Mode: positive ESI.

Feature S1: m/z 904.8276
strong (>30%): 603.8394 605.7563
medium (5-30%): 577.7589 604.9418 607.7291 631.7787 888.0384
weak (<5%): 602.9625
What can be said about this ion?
Composition C57H110NO6+; not identified further. This scan alone may not settle the call. RT 72.9 min.

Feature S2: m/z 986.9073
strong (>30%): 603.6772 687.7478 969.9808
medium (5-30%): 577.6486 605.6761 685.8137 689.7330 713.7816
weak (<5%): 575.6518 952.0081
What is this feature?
Ion formula probably C63H120NO6+. This scan alone may not settle the call. RT 73.2 min.

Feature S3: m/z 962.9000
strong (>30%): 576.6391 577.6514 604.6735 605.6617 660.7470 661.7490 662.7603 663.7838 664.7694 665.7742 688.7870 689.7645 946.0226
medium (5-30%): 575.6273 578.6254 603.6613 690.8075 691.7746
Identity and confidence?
Composition C61H118NO6+; not identified further. The selected precursor is its M+2 isotope peak. RT 73.3 min.

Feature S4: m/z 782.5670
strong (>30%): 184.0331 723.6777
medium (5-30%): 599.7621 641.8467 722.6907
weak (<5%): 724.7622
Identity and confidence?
Ion formula probably C44H81NO8P+. This scan alone may not settle the call. RT 73.4 min.

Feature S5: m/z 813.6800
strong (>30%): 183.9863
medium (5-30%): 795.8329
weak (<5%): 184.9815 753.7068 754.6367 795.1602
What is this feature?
Ion formula probably C47H94N2O6P+. This scan alone may not settle the call. RT 73.5 min.

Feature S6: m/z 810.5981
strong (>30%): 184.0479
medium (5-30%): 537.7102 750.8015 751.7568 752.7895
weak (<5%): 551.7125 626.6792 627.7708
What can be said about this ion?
Ion formula probably C46H85NO8P+. RT 73.8 min.

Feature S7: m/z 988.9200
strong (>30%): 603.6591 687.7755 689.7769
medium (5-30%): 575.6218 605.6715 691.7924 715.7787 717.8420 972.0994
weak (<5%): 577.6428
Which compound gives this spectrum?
Ion formula probably C63H122NO6+. This scan alone may not settle the call. (p = 0.69). RT 73.8 min.
Peak formulas, by exact mass: m/z 687.7755 C49H99+

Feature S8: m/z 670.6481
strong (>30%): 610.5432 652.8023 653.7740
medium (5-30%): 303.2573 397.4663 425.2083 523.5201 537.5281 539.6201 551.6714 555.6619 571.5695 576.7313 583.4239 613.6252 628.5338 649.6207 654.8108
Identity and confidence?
Ion formula probably C45H84NO2+. This scan alone may not settle the call. Much of the strong signal is not assigned to this ion. RT 74.4 min.

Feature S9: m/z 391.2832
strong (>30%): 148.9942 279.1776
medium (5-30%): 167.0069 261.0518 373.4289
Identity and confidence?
Ion formula probably C24H39O4+. Much of the strong signal is not assigned to this ion. RT 74.5 min.

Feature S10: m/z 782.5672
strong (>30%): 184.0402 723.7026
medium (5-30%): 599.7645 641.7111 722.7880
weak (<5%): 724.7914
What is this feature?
Ion formula probably C44H81NO8P+. This scan alone may not settle the call. Much of the strong signal is not assigned to this ion. RT 74.5 min.

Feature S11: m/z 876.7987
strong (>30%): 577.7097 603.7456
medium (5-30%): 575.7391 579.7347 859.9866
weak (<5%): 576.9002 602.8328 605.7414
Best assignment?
Composition C55H106NO6+; not identified further. This scan alone may not settle the call. RT 74.8 min.

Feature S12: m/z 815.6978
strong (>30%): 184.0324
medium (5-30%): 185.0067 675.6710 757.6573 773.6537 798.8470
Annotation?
Ion formula probably C47H96N2O6P+. RT 74.8 min.

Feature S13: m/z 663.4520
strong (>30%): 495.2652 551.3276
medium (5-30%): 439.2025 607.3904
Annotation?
Likely Tris(2,4-di-tert-butylphenyl)phosphate, CC(C)(C)c1ccc(OP(=O)(Oc2ccc(C(C)(C)C)cc2C(C)(C)C)Oc2ccc(C(C)(C)C)cc2C(C)(C)C)c(C(C)(C)C)c1 (C42H63O4P, [M+H]+). Class: Organic phosphoric acids and derivatives. (p = 0.80). RT 75.0 min.
Chance of each structure for C42H63O4P [M+H]+: Tris(2,4-di-tert-butylphenyl)phosphate, CC(C)(C)c1ccc(OP(=O)(Oc2ccc(C(C)(C)C)cc2C(C)(C)C)Oc2ccc(C(C)(C)C)cc2C(C)(C)C)c(C(C)(C)C)c1, p=80%; tris(3,5-ditert-butylphenyl) phosphate, CC(C)(C)c1cc(OP(=O)(Oc2cc(C(C)(C)C)cc(C(C)(C)C)c2)Oc2cc(C(C)(C)C)cc(C(C)(C)C)c2)cc(C(C)(C)C)c1, p=4%; something else, p=16%
Peak formulas, by exact mass: m/z 607.3904 C38H56O4P+ (loss of C4H8); m/z 551.3276 C34H48O4P+ (loss of C8H16); m/z 495.2652 C30H40O4P+ (loss of C12H24); m/z 439.2025 C26H32O4P+

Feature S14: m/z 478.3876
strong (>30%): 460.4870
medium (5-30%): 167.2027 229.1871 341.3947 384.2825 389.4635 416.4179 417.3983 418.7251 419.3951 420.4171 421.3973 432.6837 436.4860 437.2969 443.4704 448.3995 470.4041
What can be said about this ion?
Ion formula probably C29H52NO4+. Much of the strong signal is not assigned to this ion. RT 75.1 min.

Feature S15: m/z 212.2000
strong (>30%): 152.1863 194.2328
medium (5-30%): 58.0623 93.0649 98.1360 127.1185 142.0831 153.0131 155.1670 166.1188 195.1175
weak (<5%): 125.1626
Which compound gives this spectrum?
Ion formula probably C13H26NO+. This scan alone may not settle the call. Much of the strong signal is not assigned to this ion. RT 75.1 min.

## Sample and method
Sample origin: Papio anubis
Instrument: LTQ Orbitrap Velos (Thermo Scientific)
Material: fetal cardiac tissue
Title: MetaboLights MTBLS426 - GNPS Sexual dimorphism in the fetal cardiac response to maternal nutrient restriction.
Repository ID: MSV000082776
